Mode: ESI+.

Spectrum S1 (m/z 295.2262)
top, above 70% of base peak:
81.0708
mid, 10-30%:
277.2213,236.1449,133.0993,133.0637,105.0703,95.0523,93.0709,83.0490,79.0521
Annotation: The ion is C18H31O3+. Some main peaks are unassigned, so the spectrum may be mixed. Observed at 3.9 min.

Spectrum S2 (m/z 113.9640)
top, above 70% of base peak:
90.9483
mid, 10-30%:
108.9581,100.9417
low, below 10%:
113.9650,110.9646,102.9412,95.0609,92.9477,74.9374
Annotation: Likely inorganic or metal-containing ion. Observed at 3.5 min.

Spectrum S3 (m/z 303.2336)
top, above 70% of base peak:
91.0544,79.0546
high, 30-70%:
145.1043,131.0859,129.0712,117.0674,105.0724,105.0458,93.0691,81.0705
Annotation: The ion is C20H31O2+. Some main peaks are unassigned, so the spectrum may be mixed. Observed at 3.6 min.

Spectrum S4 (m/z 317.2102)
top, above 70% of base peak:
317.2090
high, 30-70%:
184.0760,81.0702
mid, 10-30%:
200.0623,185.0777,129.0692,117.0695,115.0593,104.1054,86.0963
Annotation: By mass alone: 117.0695 C9H9+, 86.0963 C5H12N+, 81.0702 C6H9+. No formula scored well. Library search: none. Observed at 3.6 min.

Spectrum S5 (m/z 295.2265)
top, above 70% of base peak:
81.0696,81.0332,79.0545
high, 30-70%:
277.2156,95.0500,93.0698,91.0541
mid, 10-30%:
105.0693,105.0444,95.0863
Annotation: A weak lead: FA 18:3;O, C18H30O3, [M+H]+. This scan alone may not settle the call. Observed at 3.6 min.
Fragment ions: 277.2156: C18H29O2+ | 105.0693: C8H9+ | 95.0863: C7H11+ | 95.0500: C6H7O+ | 93.0698: C7H9+ | 91.0541: C7H7+ | 81.0696: C6H9+ | 81.0332: C5H5O+ | 79.0545: C6H7+

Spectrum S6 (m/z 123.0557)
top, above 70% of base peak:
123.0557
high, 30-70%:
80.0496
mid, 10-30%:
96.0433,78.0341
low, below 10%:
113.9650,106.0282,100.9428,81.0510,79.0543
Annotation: Likely Nicotinamide, NC(=O)c1cccnc1 (C6H6N2O, [M+H]+). Class: Pyridines and derivatives. Observed at 3.6 min.
Fragment ions: 123.0557: precursor | 80.0496: C5H6N+ | 78.0341: C5H4N+
Possible structures for C6H6N2O [M+H]+ (probability): Nicotinamide, NC(=O)c1cccnc1, p=90% | none of these, p=10%

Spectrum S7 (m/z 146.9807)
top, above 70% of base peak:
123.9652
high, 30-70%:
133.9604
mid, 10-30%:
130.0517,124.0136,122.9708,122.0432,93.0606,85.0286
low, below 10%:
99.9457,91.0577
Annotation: Likely inorganic or metal-containing ion. This scan alone may not settle the call. Observed at 3.5 min.

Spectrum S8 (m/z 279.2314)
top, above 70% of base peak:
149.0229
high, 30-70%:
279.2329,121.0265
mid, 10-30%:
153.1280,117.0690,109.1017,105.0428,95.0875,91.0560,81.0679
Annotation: Best ion formula, uncertain: C18H31O2+. Some main peaks are unassigned, so the spectrum may be mixed. Observed at 3.7 min.

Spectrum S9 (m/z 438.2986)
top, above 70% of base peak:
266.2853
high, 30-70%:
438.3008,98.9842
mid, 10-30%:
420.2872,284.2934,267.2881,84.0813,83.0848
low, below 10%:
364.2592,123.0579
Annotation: Likely the lipid LPE O-16:1 (C21H44NO6P, [M+H]+). Observed at 3.5 min.
Fragment ions: 438.3008: precursor | 420.2872: C21H43NO5P+ | 364.2592: C18H39NO4P+ | 284.2934: C18H38NO+ | 266.2853: C18H36N+ | 98.9842: H4O4P+ | 84.0813: C5H10N+ | 83.0848: C6H11+

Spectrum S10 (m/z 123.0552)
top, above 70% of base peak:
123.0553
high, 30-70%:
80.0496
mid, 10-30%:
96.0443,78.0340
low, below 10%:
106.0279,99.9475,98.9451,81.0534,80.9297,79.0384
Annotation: Likely Nicotinamide, NC(=O)c1cccnc1 (C6H6N2O, [M+H]+). Class: Pyridines and derivatives. Observed at 3.6 min.
Fragment ions: 123.0553: precursor | 106.0279: C6H4NO+ | 96.0443: C5H6NO+ | 80.0496: C5H6N+ | 78.0340: C5H4N+
Possible structures for C6H6N2O [M+H]+ (probability): Nicotinamide, NC(=O)c1cccnc1, p=89% | none of these, p=11%

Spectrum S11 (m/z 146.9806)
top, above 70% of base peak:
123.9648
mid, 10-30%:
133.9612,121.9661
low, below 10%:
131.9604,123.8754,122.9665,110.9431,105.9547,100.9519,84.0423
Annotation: Likely inorganic or metal-containing ion. Observed at 4.1 min.

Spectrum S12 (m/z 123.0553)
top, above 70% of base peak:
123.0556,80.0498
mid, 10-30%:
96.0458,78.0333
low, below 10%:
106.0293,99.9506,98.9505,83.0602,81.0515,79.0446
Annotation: Likely Nicotinamide, NC(=O)c1cccnc1 (C6H6N2O, [M+H]+). This scan alone may not settle the call. Observed at 4.2 min.
Fragment ions: 123.0556: precursor | 106.0293: C6H4NO+ | 80.0498: C5H6N+ | 78.0333: C5H4N+
Possible structures for C6H6N2O [M+H]+ (probability): Nicotinamide, NC(=O)c1cccnc1, p=89% | none of these, p=11%

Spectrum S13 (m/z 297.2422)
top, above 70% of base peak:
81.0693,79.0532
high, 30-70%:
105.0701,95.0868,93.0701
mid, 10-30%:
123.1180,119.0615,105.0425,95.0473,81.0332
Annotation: The ion is C18H33O3+. Observed at 3.8 min.

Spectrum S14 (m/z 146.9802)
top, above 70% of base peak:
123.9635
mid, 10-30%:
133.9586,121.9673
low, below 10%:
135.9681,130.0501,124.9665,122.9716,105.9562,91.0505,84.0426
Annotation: Likely inorganic or metal-containing ion. Observed at 4.0 min.

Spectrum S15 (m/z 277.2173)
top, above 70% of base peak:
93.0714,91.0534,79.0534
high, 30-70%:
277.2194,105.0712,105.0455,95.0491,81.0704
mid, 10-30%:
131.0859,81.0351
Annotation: By mass alone: 131.0859 C10H11+, 81.0704 C6H9+. No formula scored well. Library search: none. Observed at 3.6 min.

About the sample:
Organism: Mus musculus
Acquired on: maXis
Material: heart tissue
Health: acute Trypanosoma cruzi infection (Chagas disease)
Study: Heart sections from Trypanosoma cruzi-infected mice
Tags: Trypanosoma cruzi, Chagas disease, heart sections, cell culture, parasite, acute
